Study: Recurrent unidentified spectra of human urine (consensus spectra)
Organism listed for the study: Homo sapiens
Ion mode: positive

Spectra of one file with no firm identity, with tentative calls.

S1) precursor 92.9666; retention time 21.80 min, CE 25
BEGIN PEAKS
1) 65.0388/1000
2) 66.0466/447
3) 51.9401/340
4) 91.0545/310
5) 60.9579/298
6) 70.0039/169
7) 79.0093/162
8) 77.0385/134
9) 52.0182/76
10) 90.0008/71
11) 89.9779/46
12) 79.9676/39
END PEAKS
No annotation.

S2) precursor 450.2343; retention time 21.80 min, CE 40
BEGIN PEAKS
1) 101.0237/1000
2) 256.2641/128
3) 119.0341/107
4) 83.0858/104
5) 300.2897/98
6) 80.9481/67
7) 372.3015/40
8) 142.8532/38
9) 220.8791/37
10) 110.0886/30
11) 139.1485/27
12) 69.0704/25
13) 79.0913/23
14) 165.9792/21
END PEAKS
Best ion formula, uncertain: C20H36NO10+.
Peak assignments: 83.0858 = C6H11+; 101.0237 = C4H5O3+; 119.0341 = C4H7O4+; 256.2641 = C16H34NO+

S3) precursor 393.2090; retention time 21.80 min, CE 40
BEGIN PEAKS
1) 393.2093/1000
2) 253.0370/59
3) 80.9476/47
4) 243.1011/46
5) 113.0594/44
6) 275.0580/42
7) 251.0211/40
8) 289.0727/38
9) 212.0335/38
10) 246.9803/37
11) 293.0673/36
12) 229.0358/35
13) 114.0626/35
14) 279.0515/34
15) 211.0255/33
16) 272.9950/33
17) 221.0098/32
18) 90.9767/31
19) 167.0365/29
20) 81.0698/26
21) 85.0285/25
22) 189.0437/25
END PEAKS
Composition C16H34NaO9+; not identified further. This ion alone may not settle the call.

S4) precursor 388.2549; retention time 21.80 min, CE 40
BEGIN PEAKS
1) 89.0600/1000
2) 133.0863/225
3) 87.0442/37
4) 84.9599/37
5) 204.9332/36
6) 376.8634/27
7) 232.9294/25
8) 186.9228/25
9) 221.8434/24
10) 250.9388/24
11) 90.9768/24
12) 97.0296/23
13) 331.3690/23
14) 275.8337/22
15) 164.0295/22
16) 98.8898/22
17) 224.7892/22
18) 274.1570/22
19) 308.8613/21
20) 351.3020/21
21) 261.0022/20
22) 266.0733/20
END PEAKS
Tentatively Octaethylene glycol, OCCOCCOCCOCCOCCOCCOCCOCCO or a related isomer (C16H34O9, [M+NH4]+). This ion alone may not settle the call.
Peak assignments: 89.0600 = C4H9O2+; 133.0863 = C6H13O3+

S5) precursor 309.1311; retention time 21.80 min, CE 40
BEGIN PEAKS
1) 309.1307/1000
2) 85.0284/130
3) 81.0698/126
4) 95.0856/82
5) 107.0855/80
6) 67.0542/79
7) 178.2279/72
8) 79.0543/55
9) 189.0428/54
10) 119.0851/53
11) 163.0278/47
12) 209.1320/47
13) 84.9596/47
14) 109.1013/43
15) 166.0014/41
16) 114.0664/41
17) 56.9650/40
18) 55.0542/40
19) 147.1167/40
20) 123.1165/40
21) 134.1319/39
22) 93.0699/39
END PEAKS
Best ion formula, uncertain: C12H17N6O4+. This spectrum alone may not be enough to confirm it.
Peak assignments: 55.0542 = C4H7+; 67.0542 = C5H7+; 79.0543 = C6H7+; 81.0698 = C6H9+; 85.0284 = C4H5O2+; 93.0699 = C7H9+; 95.0856 = C7H11+; 107.0855 = C8H11+; 109.1013 = C8H13+; 114.0664 = C4H8N3O+; 309.1307 = precursor
Ranked candidates for C12H16N6O4 [M+H]+: CNC(=O)C1OC(n2cnc3c(NC)ncnc32)C(O)C1O (0.14); other (0.86)

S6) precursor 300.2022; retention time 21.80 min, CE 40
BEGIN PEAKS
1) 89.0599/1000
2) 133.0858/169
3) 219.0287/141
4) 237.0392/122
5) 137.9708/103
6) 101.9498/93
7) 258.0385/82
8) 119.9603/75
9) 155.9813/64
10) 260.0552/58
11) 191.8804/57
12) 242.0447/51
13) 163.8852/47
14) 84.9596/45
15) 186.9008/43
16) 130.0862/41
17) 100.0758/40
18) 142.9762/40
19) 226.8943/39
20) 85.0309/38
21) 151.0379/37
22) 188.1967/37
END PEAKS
[M+NH4]+ of C12H26O7; best candidate, uncertain: Hexaethylene glycol, OCCOCCOCCOCCOCCOCCO. Likely class: Organooxygen compounds.
Peak assignments: 89.0599 = C4H9O2+; 133.0858 = C6H13O3+
Ranked candidates for C12H26O7 [M+NH4]+: Hexaethylene glycol, OCCOCCOCCOCCOCCOCCO (0.56); other (0.44)

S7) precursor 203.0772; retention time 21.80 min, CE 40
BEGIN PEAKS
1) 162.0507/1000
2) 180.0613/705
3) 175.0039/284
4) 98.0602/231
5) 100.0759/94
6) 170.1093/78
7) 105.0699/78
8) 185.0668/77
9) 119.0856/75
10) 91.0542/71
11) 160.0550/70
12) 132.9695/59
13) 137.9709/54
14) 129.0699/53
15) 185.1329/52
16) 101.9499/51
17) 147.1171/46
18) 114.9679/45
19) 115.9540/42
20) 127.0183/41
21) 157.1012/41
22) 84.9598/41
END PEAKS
Low-mass fragments fit 129.0699 C10H9+, 105.0699 C8H9+, 91.0542 C7H7+.

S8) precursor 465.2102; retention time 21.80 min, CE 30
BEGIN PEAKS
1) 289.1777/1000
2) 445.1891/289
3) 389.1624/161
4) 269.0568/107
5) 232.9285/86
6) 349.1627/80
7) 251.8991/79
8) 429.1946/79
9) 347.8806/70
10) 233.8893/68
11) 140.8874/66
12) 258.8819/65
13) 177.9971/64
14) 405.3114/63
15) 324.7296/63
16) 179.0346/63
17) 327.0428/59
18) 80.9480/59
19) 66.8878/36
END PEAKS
Best ion formula, uncertain: C22H34NaO9+. This scan alone may not settle the call.
Peak assignments: 179.0346 = C9H7O4+; 289.1777 = C16H26NaO3+; 349.1627 = C17H26NaO6+

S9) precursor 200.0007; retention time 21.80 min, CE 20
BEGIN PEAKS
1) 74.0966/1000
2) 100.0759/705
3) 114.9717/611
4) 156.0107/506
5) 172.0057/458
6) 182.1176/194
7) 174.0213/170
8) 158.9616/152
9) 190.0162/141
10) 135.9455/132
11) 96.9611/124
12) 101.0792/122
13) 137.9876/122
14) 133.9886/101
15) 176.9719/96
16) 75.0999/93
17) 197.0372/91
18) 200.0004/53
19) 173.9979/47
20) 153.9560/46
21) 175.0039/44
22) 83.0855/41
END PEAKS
Reads as iron adduct ion (FeC6H10NO3+).

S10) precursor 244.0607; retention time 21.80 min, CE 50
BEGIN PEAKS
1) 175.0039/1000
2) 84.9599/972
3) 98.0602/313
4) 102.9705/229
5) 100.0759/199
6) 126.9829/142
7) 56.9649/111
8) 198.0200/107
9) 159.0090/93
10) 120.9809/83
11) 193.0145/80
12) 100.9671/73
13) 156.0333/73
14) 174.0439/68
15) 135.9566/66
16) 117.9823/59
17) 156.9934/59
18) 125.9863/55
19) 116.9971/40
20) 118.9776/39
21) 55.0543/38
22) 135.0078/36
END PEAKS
Reads as calcium adduct ion (CaC8H13N4ONa+).

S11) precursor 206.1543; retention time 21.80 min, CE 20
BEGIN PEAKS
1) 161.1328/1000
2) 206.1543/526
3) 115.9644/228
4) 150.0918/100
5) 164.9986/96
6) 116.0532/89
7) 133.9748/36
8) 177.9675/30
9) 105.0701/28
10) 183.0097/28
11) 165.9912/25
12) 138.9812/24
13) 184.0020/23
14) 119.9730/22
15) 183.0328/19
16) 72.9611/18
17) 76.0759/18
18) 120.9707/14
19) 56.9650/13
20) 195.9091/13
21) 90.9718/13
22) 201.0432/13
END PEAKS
[M+H]+ of C13H19NO; best candidate, uncertain: 2-[4-(2-methylpropyl)phenyl]propanamide, CC(C)Cc1ccc(C(C)C(N)=O)cc1.
Peak assignments: 150.0918 = C9H12NO+ loss of C4H8; 161.1328 = C12H17+ loss of CH3NO; 206.1543 = precursor
Ranked candidates for C13H19NO [M+H]+: 2-[4-(2-methylpropyl)phenyl]propanamide, CC(C)Cc1ccc(C(C)C(N)=O)cc1 (0.54); other (0.46)

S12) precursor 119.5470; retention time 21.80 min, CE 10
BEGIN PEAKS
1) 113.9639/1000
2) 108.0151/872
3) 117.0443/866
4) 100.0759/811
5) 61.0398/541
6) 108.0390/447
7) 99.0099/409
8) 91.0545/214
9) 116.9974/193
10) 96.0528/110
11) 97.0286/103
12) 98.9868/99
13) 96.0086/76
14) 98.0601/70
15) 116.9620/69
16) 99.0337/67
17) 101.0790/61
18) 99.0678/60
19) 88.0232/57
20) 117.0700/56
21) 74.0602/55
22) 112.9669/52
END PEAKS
Unassigned.

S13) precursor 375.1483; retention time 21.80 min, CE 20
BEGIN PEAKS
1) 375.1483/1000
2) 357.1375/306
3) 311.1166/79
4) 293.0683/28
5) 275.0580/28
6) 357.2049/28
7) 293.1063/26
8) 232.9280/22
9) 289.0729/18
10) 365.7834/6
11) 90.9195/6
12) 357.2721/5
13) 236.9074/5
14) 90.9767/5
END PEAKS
Mass differences fit H2O to 357.1375. Ranked ion formulas (unconfirmed): C19H24N2O4P+ (62% of fragment height).

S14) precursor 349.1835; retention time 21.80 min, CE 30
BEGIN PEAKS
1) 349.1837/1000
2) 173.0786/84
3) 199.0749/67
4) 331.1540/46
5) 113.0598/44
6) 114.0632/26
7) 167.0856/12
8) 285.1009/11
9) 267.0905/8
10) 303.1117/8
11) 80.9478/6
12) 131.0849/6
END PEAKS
Composition C14H30NaO8+; not identified further. This ion alone may not settle the call.

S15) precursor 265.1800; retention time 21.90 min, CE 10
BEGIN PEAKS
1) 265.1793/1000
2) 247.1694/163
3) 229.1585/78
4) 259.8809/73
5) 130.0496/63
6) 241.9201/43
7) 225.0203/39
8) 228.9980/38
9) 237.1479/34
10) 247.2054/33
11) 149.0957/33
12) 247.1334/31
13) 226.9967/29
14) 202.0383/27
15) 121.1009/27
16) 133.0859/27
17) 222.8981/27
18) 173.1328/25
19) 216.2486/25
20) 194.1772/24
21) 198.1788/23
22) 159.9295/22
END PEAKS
Ion C16H25O3+, likely [M+H]+ of C16H24O3; structure open.

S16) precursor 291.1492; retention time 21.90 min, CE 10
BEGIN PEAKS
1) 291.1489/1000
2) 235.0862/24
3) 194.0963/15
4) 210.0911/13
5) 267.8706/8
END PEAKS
Best ion formula, uncertain: C19H19N2O+.
Peak assignments: 194.0963 = C14H12N+ loss of C5H7NO; 210.0911 = C14H12NO+ loss of C5H7N; 235.0862 = C15H11N2O+ loss of C4H8; 291.1489 = precursor

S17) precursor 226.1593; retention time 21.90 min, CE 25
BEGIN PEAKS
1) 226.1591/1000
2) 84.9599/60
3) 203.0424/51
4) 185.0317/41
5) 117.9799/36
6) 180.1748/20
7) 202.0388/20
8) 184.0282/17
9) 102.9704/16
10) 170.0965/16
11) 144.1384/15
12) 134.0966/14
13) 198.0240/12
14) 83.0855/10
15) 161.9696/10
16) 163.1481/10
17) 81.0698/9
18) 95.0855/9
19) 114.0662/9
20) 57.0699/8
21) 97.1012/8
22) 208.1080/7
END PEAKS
Composition C16H20N+; not identified further.

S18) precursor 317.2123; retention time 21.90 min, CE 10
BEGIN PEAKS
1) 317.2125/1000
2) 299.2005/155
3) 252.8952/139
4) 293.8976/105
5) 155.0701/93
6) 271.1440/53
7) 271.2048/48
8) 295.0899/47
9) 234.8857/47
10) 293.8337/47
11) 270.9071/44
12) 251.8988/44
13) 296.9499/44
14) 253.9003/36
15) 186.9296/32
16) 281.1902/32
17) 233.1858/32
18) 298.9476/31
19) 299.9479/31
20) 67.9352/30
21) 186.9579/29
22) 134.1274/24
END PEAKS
Composition C20H29O3+; not identified further. This scan alone may not settle the call.

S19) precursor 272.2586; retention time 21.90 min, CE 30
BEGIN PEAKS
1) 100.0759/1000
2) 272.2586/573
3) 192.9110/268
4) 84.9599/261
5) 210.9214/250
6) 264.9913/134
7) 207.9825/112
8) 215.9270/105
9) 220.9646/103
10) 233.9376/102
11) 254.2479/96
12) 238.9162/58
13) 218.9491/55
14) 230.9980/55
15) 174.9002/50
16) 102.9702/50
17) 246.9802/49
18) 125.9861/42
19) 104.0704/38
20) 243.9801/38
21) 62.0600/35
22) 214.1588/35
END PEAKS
Ion C16H34NO2+, likely [M+H]+ of C16H33NO2; structure open.

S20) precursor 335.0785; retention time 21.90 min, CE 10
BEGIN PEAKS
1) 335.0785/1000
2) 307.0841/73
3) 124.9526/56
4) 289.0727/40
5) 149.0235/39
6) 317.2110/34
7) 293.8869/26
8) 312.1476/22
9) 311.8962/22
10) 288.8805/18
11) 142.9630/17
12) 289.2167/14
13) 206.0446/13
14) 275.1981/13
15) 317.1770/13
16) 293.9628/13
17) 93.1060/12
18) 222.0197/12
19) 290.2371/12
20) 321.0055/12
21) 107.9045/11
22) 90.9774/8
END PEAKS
Mass differences fit CO to 307.0841, CH2O2 to 289.0727.

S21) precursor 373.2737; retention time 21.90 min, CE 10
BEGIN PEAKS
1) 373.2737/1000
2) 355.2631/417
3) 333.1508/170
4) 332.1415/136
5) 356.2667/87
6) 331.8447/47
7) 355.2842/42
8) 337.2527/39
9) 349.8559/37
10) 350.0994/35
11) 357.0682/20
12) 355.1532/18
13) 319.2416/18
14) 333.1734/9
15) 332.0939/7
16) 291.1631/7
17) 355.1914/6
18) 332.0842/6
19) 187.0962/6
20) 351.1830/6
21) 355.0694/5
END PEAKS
Composition C24H37O3+; not identified further.

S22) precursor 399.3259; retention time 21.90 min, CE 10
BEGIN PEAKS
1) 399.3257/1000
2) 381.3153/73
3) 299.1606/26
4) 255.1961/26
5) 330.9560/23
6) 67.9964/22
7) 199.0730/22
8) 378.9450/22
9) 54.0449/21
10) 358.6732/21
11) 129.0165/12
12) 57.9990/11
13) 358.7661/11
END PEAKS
Best ion formula, uncertain: C27H43O2+. This scan alone may not settle the call.
